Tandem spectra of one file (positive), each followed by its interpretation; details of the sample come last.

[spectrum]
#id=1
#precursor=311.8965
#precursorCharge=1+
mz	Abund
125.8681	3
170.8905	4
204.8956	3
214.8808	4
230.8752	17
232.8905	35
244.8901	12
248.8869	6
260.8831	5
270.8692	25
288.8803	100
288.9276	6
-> Reads as inorganic or metal-containing ion. Estimated probability 0.80. RT 35 s.

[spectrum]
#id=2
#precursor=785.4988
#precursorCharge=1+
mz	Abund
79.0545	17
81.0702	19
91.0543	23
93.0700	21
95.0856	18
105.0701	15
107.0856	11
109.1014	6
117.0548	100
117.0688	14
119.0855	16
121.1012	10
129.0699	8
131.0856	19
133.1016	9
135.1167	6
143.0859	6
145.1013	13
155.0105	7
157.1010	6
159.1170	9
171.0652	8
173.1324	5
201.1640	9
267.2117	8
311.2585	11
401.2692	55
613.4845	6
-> Fragments with one fitting formula: 131.0856 C10H11+, 119.0855 C9H11+, 117.0548 C5H9O3+, 95.0856 C7H11+, 93.0700 C7H9+, 91.0543 C7H7+, 81.0702 C6H9+, 79.0545 C6H7+. Possible markers: 91.0543 (benzyl or tropylium). RT 338 s.

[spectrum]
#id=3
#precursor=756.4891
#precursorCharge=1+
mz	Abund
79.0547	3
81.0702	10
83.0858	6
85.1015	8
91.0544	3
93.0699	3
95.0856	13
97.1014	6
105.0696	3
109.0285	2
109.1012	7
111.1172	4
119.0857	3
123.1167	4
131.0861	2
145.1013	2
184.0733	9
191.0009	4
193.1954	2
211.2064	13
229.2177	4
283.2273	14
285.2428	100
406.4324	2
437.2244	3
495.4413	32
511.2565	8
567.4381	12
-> Probably SQDG 28:0, C37H70O12S, as [M+NH4]+. Estimated probability 0.88. RT 341 s.

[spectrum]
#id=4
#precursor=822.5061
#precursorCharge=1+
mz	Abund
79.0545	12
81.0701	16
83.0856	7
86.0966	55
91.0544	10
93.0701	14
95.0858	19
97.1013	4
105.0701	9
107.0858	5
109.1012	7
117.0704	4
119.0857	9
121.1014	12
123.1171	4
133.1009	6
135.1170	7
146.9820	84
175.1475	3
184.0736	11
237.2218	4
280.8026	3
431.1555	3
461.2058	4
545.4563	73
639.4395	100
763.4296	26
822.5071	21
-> A weak lead: PC 38:9, C46H74NO8P, [M+Na]+. Estimated probability 0.62. RT 345 s.

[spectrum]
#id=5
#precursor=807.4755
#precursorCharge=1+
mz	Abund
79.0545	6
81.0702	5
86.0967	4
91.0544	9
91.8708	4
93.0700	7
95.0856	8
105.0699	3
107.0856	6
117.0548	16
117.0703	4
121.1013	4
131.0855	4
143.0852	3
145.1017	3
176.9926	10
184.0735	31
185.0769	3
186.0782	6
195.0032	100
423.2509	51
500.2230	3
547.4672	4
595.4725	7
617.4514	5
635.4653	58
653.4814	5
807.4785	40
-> Fragments with one fitting formula: 117.0548 C5H9O3+, 107.0856 C8H11+, 95.0856 C7H11+, 93.0700 C7H9+, 91.0544 C7H7+, 81.0702 C6H9+, 79.0545 C6H7+. RT 347 s.

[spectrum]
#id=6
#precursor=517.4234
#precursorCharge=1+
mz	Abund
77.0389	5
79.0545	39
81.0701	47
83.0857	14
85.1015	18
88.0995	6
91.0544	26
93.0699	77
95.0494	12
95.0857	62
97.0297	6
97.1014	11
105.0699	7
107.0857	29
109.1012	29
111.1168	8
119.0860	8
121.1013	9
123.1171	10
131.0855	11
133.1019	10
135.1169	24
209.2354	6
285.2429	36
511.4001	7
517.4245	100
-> Ion formula probably C33H57O4+. Estimated probability 0.78. RT 352 s.

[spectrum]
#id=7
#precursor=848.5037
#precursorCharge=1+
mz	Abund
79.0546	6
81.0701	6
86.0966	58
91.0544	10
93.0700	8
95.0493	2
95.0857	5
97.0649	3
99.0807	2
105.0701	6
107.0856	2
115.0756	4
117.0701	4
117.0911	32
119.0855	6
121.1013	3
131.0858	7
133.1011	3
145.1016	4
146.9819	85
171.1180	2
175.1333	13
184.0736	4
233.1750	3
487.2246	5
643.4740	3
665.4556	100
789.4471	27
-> Fragments with one fitting formula: 131.0858 C10H11+, 119.0855 C9H11+, 105.0701 C8H9+, 93.0700 C7H9+, 91.0544 C7H7+, 86.0966 C5H12N+, 81.0701 C6H9+, 79.0546 C6H7+. RT 358 s.

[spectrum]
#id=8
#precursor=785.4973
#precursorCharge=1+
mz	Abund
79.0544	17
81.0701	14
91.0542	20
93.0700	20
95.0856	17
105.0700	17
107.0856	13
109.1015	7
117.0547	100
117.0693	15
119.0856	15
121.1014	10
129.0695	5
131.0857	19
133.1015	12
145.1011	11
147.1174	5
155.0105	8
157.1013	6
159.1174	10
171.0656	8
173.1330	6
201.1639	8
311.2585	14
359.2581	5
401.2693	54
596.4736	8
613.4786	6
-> Fragments with one fitting formula: 131.0857 C10H11+, 117.0693 C9H9+, 117.0547 C5H9O3+, 105.0700 C8H9+, 95.0856 C7H11+, 93.0700 C7H9+, 91.0542 C7H7+, 79.0544 C6H7+. Possible markers: 91.0542 (benzyl or tropylium). RT 360 s.

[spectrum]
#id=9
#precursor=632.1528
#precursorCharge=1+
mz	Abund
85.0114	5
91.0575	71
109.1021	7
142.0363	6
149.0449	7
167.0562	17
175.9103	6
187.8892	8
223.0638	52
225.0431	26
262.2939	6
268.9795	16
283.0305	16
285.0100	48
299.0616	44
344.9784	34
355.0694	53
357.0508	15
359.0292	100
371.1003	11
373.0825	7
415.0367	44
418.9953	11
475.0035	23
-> Reads as siloxane background ion. Estimated probability 0.95. RT 362 s.

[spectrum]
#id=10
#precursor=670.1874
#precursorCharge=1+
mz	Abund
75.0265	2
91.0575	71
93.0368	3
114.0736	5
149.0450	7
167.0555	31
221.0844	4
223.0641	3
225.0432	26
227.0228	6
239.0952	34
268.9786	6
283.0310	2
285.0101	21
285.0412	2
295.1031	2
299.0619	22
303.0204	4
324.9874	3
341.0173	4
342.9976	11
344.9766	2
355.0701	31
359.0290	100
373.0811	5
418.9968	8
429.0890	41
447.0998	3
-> Reads as siloxane background ion. Estimated probability 0.95. RT 368 s.

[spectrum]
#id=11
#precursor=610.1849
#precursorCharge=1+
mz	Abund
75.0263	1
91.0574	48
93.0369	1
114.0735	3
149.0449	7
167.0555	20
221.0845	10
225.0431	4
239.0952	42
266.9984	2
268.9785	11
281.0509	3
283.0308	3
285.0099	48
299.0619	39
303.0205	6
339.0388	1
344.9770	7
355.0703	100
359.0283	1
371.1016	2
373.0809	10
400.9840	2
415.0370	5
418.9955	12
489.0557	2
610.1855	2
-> Reads as siloxane background ion. Estimated probability 0.95. RT 369 s.

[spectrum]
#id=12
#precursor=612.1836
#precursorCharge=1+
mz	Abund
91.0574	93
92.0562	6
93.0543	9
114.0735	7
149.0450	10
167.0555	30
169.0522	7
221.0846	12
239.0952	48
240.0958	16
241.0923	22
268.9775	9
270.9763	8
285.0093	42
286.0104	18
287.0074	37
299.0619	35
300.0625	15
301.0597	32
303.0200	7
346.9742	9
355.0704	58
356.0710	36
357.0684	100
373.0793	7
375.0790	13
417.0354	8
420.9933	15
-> Fragments with one fitting formula: 93.0543 C3H9O3+. RT 375 s.

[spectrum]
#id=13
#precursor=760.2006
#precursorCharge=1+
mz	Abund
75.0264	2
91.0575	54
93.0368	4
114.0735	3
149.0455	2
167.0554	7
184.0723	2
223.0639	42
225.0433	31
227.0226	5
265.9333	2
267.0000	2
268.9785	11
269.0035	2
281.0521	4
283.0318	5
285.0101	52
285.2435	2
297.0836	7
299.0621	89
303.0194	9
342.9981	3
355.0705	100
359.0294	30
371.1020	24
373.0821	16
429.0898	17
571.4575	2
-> Reads as siloxane background ion. Estimated probability 0.95. RT 389 s.

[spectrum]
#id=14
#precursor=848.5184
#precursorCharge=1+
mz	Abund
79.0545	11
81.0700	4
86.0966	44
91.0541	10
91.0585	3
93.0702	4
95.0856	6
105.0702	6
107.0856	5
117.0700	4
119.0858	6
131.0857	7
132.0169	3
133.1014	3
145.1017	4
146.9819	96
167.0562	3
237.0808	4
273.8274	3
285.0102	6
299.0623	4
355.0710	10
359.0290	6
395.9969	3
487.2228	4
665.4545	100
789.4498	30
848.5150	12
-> Likely formula C48H76NO8P ([M+Na]+, ion C48H76NNaO8P+). Likely class: Glycerophospholipids. Estimated probability 0.93. RT 396 s.

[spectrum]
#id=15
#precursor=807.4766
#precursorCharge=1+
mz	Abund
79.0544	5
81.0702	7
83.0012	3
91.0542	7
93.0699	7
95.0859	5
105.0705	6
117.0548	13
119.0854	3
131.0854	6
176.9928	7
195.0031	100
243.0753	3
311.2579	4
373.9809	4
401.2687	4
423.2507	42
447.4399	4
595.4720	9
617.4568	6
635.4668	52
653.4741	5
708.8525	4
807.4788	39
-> Ion formula probably C42H73NaO11P+. RT 397 s.

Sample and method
Acquired on: Q Exactive
Study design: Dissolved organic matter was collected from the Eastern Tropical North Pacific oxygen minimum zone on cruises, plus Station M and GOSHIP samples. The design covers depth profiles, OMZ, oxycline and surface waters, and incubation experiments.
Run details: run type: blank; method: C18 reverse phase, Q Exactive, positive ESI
Project: Lab ETNP 2017 and 2018
Accession: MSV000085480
